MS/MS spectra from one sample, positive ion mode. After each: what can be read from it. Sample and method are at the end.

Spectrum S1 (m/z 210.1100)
Major (>20%) at m/z 99.0804 [C6H11O+ (loss of C3H6NNaO2)] 112.0758 [C6H10NO+ (loss of C3H7NaO2)] 124.0757 [C7H10NO+ (loss of C2H7NaO2)] 210.1104 [C9H17NNaO3+ precursor].
Minor (<20%) at m/z 81.0704 96.0808 [C6H10N+ (loss of C3H7NaO3)] 150.0910 [C9H12NO+ (loss of H5NaO2)] 164.1438 168.1013 [C9H14NO2+ (loss of H3NaO)] 192.1017 192.1378 193.0858.
Interpretation: C9H17NNaO3+; most likely C9H17NO3 as [M+Na]+. No structure assigned. Another ion of the same compound would help confirm this. Elutes at 245 s.

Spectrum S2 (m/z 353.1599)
Major (>20%) at m/z 173.0963 [C12H13O+ (loss of C6H12O6)] 317.1381 [C18H21O5+ (loss of 2 H2O)] 318.1382 335.1509 336.1459 353.1603 [C18H25O7+ precursor].
Minor (<20%) at m/z 95.0493 [C6H7O+] 99.0440 [C5H7O2+] 107.0855 [C8H11+] 135.0808 [C9H11O+] 145.1013 [C11H13+] 149.0959 [C10H13O+] 157.1019 [C12H13+ (loss of C6H12O7)] 161.0955 [C11H13O+ (loss of C7H12O6)] 169.1000 171.1164 [C13H15+ (loss of C5H10O7)] 175.0758 [C11H11O2+ (loss of C7H14O5)] 175.1120 [C12H15O+ (loss of C6H10O6)] 185.1326 [C14H17+ (loss of C4H8O7)] 187.1120 [C13H15O+ (loss of C5H10O6)] 189.0908 [C12H13O2+ (loss of C6H12O5)] 191.1065 [C12H15O2+ (loss of C6H10O5)] 201.1270 [C14H17O+ (loss of C4H8O6)] 203.1066 [C13H15O2+ (loss of C5H10O5)] 213.1278 [C15H17O+ (loss of C3H8O6)] 225.1280 [C16H17O+ (loss of C2H8O6)] 229.1219 [C15H17O2+ (loss of C3H8O5)] 243.1380 [C16H19O2+ (loss of C2H6O5)] 247.1332 [C15H19O3+ (loss of C3H6O4)] 253.1238 [C17H17O2+ (loss of CH8O5)] 271.1327 [C17H19O3+ (loss of CH6O4)] 275.1270 [C16H19O4+ (loss of C2H6O3)] 289.1439 [C17H21O4+ (loss of CH2O2 + H2O)] 290.1411 299.1270 [C18H19O4+ (loss of 3 H2O)] 335.1134.
Interpretation: C18H25O7+; most likely C18H24O7 as [M+H]+. No structure assigned. Elutes at 250 s.

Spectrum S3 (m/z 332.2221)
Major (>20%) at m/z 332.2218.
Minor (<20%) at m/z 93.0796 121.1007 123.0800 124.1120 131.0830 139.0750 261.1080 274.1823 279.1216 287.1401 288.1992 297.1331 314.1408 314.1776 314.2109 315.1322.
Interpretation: Best ion formula, uncertain: C20H30NO3+. This scan alone may not settle the call. Elutes at 251 s.

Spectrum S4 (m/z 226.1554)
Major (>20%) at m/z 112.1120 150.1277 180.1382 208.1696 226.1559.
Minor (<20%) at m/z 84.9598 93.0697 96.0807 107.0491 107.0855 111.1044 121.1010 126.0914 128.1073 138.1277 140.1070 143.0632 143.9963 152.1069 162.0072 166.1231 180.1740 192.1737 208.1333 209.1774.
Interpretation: Low-mass fragments fit 166.1231 C10H16NO+, 150.1277 C10H16N+, 138.1277 C9H16N+, 121.1010 C9H13+, 112.1120 C7H14N+, 96.0807 C6H10N+, 93.0697 C7H9+. No confident formula. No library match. Elutes at 252 s.

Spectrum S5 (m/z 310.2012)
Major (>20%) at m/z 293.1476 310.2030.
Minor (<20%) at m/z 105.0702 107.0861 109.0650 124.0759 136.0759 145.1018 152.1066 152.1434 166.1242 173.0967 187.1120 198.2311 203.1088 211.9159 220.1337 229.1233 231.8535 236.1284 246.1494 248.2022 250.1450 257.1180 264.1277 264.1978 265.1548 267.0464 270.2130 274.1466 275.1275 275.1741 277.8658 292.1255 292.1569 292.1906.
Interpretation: Best ion formula, uncertain: C17H28NO4+. Elutes at 252 s.

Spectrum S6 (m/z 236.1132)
Major (>20%) at m/z 159.0654 [C7H11O4+ (loss of C2H7NO2)].
Minor (<20%) at m/z 110.0604 117.0544 119.0856 133.1006 159.1159 190.1225 190.1589 194.1167 208.1327 218.1183 218.1535.
Interpretation: Likely triacetin, CC(=O)OCC(COC(C)=O)OC(C)=O (C9H14O6, [M+NH4]+). Elutes at 253 s.
Ranked candidates for C9H14O6 [M+NH4]+: triacetin, CC(=O)OCC(COC(C)=O)OC(C)=O, p=79%; 1,1-diacetyloxypropan-2-yl acetate, CC(=O)OC(C)C(OC(C)=O)OC(C)=O, p=4%; other, p=17%

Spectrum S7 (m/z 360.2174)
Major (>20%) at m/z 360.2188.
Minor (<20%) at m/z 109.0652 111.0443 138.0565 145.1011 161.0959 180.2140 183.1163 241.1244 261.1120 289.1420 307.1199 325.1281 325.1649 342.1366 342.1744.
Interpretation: Low-mass fragments fit 145.1011 C11H13+, 111.0443 C6H7O2+, 109.0652 C7H9O+. No confident formula. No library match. Elutes at 257 s.

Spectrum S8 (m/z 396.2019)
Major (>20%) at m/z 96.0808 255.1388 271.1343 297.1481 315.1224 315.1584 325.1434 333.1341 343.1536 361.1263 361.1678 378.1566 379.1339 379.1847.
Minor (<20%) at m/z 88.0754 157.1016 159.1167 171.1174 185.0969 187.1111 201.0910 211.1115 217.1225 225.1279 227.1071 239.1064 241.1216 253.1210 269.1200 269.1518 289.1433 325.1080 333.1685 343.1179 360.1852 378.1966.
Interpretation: Ion formula C20H30NO7+; adduct and structure open. Elutes at 258 s.

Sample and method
Source given for the study: environmental samples
Acquired on: Q Exactive
Extract: solid phase extraction (PPL), methanol
Method: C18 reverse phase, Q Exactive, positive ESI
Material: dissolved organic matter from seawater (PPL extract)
Dataset: Lab ETNP 2017 and 2018
Keywords: DOM, marine metabolomes
